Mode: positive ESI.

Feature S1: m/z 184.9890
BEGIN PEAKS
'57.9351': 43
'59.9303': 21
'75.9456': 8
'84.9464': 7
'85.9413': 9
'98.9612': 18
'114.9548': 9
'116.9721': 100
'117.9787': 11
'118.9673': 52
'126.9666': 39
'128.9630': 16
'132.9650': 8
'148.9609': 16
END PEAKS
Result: Reads as inorganic or metal-containing ion. Elutes at 660 s.

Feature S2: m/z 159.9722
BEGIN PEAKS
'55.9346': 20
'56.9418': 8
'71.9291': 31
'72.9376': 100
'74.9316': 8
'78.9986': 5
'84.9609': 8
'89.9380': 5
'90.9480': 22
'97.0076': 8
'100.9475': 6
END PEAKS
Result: Reads as inorganic or metal-containing ion. Elutes at 745 s.

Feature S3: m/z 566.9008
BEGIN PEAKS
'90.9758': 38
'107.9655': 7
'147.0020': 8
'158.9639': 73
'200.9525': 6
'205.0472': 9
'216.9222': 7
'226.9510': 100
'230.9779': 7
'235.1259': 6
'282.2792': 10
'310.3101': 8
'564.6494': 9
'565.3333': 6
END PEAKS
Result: Reads as inorganic or metal-containing ion. Elutes at 721 s.

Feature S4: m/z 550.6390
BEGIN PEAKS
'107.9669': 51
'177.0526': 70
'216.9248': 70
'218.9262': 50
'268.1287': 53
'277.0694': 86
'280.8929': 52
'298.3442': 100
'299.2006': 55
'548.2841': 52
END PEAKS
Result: Reads as inorganic or metal-containing ion. This scan alone may not settle the call. Elutes at 718 s.

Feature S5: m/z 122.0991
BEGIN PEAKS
'65.0398': 5 <C5H5+ (loss of C3H7N)>
'77.0393': 25 <C6H5+ (loss of C2H7N)>
'78.0429': 5
'79.0543': 43 <C6H7+ (loss of C2H5N)>
'80.0505': 9 <C5H6N+ (loss of C3H6)>
'91.0424': 7
'92.0499': 6 <C6H6N+ (loss of C2H6)>
'94.0650': 4 <C6H8N+ (loss of C2H4)>
'95.0496': 16
'105.0453': 9
'106.0650': 100 <C7H8N+ (loss of CH4)>
'107.0726': 33
'120.0808': 47
'122.0957': 54 <C8H12N+ precursor>
END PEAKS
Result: C8H12N+; most likely C8H11N as [M+H]+. No structure assigned. Elutes at 728 s.
Structure candidates for C8H11N [M+H]+, most likely first: 0.25 2,4,6-Trimethylpyridine, Cc1cc(C)nc(C)c1; 0.07 2,4-Dimethylaniline, Cc1ccc(N)c(C)c1; 0.04 N,N-Dimethylaniline, CN(C)c1ccccc1; 0.64 none of these

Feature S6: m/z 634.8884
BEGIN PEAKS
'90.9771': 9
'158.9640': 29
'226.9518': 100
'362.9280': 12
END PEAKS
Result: Reads as inorganic or metal-containing ion. Elutes at 728 s.

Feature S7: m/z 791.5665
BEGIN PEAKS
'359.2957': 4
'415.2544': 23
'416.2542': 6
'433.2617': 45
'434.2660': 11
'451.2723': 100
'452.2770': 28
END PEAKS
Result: Tentative composition C48H80KO6+. Another ion of the same compound would help confirm this. Elutes at 416 s.

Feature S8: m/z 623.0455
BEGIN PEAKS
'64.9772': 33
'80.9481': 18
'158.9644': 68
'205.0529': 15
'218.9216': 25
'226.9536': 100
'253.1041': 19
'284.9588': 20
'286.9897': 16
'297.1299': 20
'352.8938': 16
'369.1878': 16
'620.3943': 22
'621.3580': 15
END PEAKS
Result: Reads as inorganic or metal-containing ion. This scan alone may not settle the call. Elutes at 698 s.

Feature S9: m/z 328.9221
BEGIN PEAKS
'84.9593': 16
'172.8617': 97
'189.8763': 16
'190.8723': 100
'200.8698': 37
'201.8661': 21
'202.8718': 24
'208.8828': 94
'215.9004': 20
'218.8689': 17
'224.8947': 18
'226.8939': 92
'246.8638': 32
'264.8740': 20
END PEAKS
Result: Reads as inorganic or metal-containing ion. Elutes at 739 s.

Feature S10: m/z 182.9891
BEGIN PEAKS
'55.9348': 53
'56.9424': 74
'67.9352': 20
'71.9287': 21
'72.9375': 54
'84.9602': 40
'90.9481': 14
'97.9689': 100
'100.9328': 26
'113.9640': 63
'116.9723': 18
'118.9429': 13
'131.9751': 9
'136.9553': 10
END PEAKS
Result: Reads as inorganic or metal-containing ion. Elutes at 738 s.

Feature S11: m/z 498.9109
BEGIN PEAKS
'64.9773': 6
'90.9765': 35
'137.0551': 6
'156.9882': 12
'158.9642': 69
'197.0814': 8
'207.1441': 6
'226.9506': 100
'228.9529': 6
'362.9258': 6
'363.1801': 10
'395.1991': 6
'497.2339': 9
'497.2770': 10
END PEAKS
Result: Reads as inorganic or metal-containing ion. Elutes at 714 s.

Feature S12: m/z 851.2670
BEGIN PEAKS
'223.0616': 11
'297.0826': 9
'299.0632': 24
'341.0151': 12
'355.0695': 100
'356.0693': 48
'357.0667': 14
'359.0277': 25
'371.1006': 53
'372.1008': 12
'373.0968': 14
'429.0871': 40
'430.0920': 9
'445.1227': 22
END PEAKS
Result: Reads as siloxane background ion. Elutes at 624 s.

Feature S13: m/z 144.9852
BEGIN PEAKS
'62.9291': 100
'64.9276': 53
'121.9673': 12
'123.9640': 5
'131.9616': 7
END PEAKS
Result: Reads as inorganic or metal-containing ion. Elutes at 729 s.

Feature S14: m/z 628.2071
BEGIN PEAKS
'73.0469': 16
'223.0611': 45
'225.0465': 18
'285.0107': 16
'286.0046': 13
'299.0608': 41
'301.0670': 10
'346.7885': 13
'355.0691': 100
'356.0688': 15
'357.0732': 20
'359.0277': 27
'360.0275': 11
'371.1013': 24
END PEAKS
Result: Reads as siloxane background ion. Elutes at 541 s.

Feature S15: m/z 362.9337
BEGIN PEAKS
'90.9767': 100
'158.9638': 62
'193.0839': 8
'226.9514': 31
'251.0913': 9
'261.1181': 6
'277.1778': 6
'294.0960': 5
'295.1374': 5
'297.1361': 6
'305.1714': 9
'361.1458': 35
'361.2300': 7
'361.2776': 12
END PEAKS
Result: Reads as inorganic or metal-containing ion. Elutes at 713 s.

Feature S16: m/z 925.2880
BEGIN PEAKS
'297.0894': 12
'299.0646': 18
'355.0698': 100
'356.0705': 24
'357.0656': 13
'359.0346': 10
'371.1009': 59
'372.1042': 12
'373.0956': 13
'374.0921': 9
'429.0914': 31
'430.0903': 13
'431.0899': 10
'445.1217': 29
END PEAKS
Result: Reads as siloxane background ion. Elutes at 653 s.

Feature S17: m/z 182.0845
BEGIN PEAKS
'65.0386': 9 <C5H5+ (loss of C4H7NO3)>
'77.0383': 12 <C6H5+ (loss of C3H7NO3)>
'91.0545': 100 <C7H7+ (loss of C2H5NO3)>
'92.0579': 5
'94.0422': 4
'95.0491': 36 <C6H7O+ (loss of C3H5NO2)>
'105.0441': 4
'107.0487': 36 <C7H7O+ (loss of C2H5NO2)>
'115.0536': 7
'117.0567': 4
'119.0490': 24 <C8H7O+ (loss of CH5NO2)>
'123.0442': 12 <C7H7O2+ (loss of C2H5NO)>
'136.0763': 11 <C8H10NO+ (loss of CH2O2)>
END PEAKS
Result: [M+H]+ of C9H11NO3; best candidate, uncertain: Tyrosine, NC(Cc1ccc(O)cc1)C(=O)O. Likely class: Carboxylic acids and derivatives. Elutes at 19 s.
Structure candidates for C9H11NO3 [M+H]+, most likely first: 0.63 Tyrosine, NC(Cc1ccc(O)cc1)C(=O)O; 0.37 none of these

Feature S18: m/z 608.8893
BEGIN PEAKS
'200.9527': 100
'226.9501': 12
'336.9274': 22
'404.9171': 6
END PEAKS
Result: Reads as inorganic or metal-containing ion. Elutes at 728 s.

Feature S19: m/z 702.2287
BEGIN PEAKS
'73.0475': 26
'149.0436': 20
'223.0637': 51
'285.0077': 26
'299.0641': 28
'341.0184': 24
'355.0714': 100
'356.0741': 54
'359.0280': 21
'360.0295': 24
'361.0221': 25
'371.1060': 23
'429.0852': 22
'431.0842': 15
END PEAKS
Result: Reads as siloxane background ion. Elutes at 571 s.

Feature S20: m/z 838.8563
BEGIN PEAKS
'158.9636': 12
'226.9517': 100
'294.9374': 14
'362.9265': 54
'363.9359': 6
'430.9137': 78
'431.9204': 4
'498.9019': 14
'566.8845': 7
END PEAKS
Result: Reads as salt cluster ion (C12H8O20F6Na11+). Elutes at 728 s.

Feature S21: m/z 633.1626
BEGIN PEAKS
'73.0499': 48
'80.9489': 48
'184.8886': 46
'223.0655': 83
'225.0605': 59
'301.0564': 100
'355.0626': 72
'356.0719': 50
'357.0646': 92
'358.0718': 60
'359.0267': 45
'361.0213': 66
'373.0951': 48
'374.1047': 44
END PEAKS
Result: Reads as siloxane background ion. This scan alone may not settle the call. Elutes at 540 s.

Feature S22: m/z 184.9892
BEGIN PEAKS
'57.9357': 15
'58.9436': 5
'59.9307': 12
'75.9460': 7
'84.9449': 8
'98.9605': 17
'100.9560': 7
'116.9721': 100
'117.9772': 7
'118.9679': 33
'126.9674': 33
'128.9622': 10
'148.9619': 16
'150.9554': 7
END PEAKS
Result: Reads as inorganic or metal-containing ion. Elutes at 731 s.

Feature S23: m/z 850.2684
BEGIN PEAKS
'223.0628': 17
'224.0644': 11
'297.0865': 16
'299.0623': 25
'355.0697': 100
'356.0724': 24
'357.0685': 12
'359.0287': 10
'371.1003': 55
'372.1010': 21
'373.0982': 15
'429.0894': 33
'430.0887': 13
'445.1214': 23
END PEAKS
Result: Reads as siloxane background ion. Elutes at 625 s.

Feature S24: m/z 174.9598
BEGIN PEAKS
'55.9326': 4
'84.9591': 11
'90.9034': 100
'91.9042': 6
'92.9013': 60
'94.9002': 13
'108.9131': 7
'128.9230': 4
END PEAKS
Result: Reads as inorganic or metal-containing ion. Elutes at 733 s.

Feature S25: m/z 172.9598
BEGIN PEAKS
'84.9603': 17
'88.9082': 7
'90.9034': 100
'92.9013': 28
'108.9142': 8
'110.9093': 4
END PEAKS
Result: Reads as inorganic or metal-containing ion. Elutes at 735 s.

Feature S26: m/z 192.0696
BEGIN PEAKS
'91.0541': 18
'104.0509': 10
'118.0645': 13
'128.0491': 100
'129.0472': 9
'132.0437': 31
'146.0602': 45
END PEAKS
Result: Reads as calcium adduct ion (CaC7H12N4+). Elutes at 161 s.

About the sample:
Organism or sample type: Homo sapiens
Acquired on: maXis
Preparation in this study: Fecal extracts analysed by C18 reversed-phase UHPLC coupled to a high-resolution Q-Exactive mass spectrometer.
Material: feces
Clinical group: healthy
Project: IBD Severity Part 2 Human Samples
